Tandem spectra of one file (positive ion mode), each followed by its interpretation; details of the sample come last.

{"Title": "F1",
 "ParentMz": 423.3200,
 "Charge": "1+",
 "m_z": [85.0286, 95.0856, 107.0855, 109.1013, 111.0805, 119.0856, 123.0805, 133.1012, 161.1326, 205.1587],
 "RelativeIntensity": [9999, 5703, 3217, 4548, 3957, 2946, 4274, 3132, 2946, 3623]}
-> Tentative formulas, best first: C24H43N2O4+ (score 0.86, explains 100%). If right, neutral C24H42N2O4, [M+H]+. Assuming C24H43N2O4+: main product ions: 205.1587 C14H21O+, 161.1326 C12H17+, 133.1012 C10H13+, 123.0805 C8H11O+, 119.0856 C9H11+, 111.0805 C7H11O+, 109.1013 C8H13+, 107.0855 C8H11+, 95.0856 C7H11+, 85.0286 C4H5O2+. It comes off at 5.2 min.

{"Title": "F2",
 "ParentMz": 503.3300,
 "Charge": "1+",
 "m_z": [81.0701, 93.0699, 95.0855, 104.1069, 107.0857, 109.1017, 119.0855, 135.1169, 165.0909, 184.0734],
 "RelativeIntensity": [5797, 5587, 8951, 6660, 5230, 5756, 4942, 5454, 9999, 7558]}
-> Fragments with one fitting formula: 135.1169 C10H15+, 119.0855 C9H11+, 109.1017 C8H13+, 107.0857 C8H11+, 104.1069 C5H14NO+, 95.0855 C7H11+, 93.0699 C7H9+, 81.0701 C6H9+. Possible markers: 104.1069 (choline). It comes off at 5.2 min.

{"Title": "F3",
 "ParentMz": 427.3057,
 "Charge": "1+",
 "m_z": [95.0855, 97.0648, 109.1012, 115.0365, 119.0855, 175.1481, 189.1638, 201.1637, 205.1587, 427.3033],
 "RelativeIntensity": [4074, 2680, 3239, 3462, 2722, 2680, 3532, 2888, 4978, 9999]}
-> Tentative formulas, best first: C24H43O6+ (score 0.61, explains 94%). If right, neutral C24H42O6, [M+H]+. Assuming C24H43O6+: fragment formulas: 205.1587 C14H21O+, 201.1637 C15H21+, 189.1638 C14H21+, 175.1481 C13H19+, 119.0855 C9H11+, 109.1012 C8H13+, 97.0648 C6H9O+, 95.0855 C7H11+. It comes off at 5.2 min.

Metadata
Source: Mus musculus
Mass spectrometer: Q Exactive
Preparation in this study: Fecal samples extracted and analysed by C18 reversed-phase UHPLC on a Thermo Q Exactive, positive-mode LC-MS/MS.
Sample: strain: C57BL/6N; material: feces; time: day 4 of sleep disruption; treatment: control (no sleep disruption); medium: regular chow diet; latitude and longitude as deposited: 42.06 N, 87.67 W; method: C18 RP UHPLC, Q Exactive, positive mode
Title: ONR MouseStudy
